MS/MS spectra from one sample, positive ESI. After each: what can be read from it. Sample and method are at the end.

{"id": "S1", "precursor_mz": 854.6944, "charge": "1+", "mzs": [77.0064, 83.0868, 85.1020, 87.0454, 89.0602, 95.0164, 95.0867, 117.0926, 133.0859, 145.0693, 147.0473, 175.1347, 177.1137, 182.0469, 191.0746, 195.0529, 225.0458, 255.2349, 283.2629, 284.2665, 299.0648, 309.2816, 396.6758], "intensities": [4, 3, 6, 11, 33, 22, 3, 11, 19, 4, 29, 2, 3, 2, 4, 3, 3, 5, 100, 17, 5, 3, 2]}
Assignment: Small ions: 89.0602 C4H9O2+. Commonly read as 89.0602 (polyethylene glycol unit), though other structures fit. No formula scored well. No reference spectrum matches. RT 7.5 min.

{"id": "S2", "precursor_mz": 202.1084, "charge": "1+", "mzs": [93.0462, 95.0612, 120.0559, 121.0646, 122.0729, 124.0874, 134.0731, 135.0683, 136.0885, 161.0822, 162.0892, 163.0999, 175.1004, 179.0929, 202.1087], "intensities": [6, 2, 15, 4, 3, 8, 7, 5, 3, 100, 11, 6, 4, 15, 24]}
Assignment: Ion formula probably C10H12N5+. This ion alone may not settle the call. RT 7.6 min.
Peaks: 120.0559 C6H6N3+ (loss of C4H6N2); 124.0874 C6H10N3+ (loss of C4H2N2); 161.0822 C8H9N4+ (loss of C2H3N); 202.1087 C10H12N5+ precursor

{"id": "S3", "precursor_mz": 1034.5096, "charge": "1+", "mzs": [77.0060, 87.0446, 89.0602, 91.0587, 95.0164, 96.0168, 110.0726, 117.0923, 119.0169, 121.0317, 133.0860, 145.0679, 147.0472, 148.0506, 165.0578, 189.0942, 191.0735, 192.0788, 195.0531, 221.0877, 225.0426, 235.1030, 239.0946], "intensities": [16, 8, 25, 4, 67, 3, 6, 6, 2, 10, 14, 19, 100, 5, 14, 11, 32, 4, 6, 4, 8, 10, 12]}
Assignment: Small ions: 89.0602 C4H9O2+, 87.0446 C4H7O2+. Commonly read as 89.0602 (polyethylene glycol unit), though other structures fit. No formula scored well. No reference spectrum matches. RT 6.6 min.

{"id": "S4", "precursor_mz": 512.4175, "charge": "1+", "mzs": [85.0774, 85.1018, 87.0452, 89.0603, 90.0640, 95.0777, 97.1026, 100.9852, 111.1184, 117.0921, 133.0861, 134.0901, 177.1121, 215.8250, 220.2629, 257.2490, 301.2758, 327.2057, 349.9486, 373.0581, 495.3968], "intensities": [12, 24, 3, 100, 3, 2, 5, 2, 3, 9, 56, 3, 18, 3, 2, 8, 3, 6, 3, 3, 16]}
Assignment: Small ions: 89.0603 C4H9O2+, 85.1018 C6H13+. Commonly read as 89.0603 (polyethylene glycol unit), though other structures fit. No formula scored well. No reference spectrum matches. RT 6.9 min.

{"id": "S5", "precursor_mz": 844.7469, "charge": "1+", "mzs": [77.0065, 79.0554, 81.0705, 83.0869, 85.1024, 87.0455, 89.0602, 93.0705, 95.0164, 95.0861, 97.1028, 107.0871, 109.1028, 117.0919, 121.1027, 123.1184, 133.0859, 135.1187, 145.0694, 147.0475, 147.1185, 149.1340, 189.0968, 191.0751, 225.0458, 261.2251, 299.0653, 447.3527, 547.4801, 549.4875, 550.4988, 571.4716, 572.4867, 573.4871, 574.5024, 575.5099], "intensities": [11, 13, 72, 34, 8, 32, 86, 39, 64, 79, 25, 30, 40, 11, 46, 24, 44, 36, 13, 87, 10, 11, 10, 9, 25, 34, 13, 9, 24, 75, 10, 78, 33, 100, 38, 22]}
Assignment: Small ions: 95.0861 C7H11+, 93.0705 C7H9+, 89.0602 C4H9O2+, 81.0705 C6H9+. Commonly read as 89.0602 (polyethylene glycol unit), though other structures fit. No formula scored well. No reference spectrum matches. RT 7.7 min.

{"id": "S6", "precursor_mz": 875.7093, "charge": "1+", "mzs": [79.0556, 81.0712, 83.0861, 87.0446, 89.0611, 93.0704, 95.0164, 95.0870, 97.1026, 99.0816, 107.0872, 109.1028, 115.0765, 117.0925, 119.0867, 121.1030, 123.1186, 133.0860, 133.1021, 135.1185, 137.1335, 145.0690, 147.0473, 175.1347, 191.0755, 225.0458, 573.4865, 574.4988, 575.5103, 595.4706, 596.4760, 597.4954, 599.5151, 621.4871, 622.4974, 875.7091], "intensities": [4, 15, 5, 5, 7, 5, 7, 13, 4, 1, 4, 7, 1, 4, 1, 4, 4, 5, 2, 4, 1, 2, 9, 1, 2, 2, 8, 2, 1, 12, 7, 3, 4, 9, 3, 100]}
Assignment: Ion formula C55H96NaO6+; adduct and structure open. RT 7.4 min.

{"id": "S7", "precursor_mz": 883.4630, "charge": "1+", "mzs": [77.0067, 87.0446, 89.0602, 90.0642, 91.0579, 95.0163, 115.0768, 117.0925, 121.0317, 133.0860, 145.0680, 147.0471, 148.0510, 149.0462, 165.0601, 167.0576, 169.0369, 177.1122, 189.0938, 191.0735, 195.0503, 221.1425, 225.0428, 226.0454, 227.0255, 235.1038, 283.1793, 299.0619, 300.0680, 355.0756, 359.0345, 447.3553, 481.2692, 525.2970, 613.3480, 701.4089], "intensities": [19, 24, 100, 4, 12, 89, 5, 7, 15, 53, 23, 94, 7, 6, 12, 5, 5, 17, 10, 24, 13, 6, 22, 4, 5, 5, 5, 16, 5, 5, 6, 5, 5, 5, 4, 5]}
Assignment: Small ions: 149.0462 C6H5N4O+, 89.0602 C4H9O2+, 87.0446 C4H7O2+. Commonly read as 89.0602 (polyethylene glycol unit), though other structures fit. No formula scored well. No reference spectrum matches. RT 7.7 min.

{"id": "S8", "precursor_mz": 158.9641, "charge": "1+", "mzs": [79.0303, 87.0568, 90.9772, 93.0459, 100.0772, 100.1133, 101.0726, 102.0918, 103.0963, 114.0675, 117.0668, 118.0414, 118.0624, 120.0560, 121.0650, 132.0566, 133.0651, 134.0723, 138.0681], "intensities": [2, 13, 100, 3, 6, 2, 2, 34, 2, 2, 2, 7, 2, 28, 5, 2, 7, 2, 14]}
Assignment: No formula scored well. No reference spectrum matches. RT 7.3 min.

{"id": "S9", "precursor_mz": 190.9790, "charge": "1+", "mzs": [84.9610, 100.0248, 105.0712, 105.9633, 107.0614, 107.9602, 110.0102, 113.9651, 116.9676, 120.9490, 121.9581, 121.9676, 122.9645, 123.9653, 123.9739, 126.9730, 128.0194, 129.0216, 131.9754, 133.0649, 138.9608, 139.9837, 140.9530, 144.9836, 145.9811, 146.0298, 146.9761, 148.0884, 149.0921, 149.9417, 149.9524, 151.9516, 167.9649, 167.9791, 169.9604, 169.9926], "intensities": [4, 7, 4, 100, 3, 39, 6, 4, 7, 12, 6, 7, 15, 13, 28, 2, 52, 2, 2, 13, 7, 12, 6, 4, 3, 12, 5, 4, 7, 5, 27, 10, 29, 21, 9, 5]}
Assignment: Reads as inorganic or metal-containing ion. RT 7.9 min.

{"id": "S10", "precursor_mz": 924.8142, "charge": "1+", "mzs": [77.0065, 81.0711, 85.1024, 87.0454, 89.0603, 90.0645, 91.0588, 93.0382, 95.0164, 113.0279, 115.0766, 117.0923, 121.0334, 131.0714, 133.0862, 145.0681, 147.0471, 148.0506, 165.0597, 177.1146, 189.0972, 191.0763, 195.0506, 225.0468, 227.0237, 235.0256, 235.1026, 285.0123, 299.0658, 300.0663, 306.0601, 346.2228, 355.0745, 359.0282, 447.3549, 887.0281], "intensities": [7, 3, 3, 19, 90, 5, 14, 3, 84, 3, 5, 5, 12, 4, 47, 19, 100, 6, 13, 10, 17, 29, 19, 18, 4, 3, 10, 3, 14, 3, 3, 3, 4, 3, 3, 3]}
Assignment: Small ions: 89.0603 C4H9O2+. Commonly read as 89.0603 (polyethylene glycol unit), though other structures fit. No formula scored well. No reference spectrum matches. RT 7.3 min.

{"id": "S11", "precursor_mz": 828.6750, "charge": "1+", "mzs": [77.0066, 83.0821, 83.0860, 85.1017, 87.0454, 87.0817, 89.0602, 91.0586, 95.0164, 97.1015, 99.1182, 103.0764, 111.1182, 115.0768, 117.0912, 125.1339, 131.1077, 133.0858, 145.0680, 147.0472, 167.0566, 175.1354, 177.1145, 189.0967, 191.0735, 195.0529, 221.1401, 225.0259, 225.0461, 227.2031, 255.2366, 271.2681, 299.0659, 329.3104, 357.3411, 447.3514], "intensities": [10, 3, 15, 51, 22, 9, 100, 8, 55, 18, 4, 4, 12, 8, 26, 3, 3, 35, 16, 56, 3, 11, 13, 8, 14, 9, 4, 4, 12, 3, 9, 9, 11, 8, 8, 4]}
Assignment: Ion formula probably C44H94NO12+. A better scan would help confirm this. RT 6.8 min.
Peaks: 83.0860 C6H11+; 85.1017 C6H13+; 97.1015 C7H13+; 117.0912 C6H13O2+; 175.1354 C12H17N+•; 191.0735 C14H9N+•

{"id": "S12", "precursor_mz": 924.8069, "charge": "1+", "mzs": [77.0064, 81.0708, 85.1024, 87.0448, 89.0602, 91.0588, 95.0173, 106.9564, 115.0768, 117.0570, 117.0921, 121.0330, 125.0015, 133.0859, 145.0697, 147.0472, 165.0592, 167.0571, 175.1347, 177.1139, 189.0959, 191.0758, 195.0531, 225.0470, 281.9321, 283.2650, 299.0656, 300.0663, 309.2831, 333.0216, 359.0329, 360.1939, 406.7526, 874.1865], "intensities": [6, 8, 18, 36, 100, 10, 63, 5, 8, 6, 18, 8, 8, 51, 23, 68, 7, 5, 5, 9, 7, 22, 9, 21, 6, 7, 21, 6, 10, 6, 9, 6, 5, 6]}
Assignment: Small ions: 89.0602 C4H9O2+, 87.0448 C4H7O2+. Commonly read as 89.0602 (polyethylene glycol unit), though other structures fit. No formula scored well. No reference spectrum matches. RT 6.9 min.

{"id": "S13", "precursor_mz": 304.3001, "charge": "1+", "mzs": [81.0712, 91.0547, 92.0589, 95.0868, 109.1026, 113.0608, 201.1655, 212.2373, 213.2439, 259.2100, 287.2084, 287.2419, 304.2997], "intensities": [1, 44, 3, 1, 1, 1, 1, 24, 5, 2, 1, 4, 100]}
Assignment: Benzododecinium, CCCCCCCCCCCC[N+](C)(C)Cc1ccccc1 or a close isomer (C21H38N, [M]+). Likely class: Benzene and substituted derivatives. A better scan would help confirm this. RT 6.6 min.
Ranked candidates for C21H38N [M]+: Benzododecinium, CCCCCCCCCCCC[N+](C)(C)Cc1ccccc1 90%; none of these 10%
Peaks: 91.0547 C7H7+; 212.2373 C14H30N+ (loss of C7H8); 304.2997 C21H38N+ precursor

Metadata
Source given for the study: environmental samples
Acquired on: Q-Exactive
Preparation in this study: Swabs of environmental surfaces, extracted and analysed by untargeted LC-MS/MS on a Q-Exactive.
Material: environmental swab
Setting: human habitat
Title: MS Human Habitat Group 2
